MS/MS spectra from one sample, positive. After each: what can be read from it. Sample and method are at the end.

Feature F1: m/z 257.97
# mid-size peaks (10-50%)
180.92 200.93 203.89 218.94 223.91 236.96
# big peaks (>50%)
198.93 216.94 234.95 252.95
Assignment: Likely inorganic or metal-containing ion. Elutes at 1.1 min.

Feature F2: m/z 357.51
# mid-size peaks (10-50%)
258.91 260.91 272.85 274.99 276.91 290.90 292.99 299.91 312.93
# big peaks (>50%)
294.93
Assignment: Likely inorganic or metal-containing ion. Elutes at 1.2 min.

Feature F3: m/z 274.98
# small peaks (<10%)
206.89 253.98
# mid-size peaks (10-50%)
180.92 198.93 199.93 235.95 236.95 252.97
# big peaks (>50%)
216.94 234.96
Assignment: Likely inorganic or metal-containing ion. Elutes at 1.4 min.

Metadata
Sample origin: Cyanobacteria
Instrument: microTOF LC
Preparation in this study: Crude extracts and 75% and 100% MeOH fractions after C8 chromatography; analysed by LC-MS on a microTOF LC instrument.
This injection: material: culture extract; method: microTOF LC; setting: freshwater
Title: Freshwater Cyanobacteria Crudes and Fractions University of Hawaii at Manoa
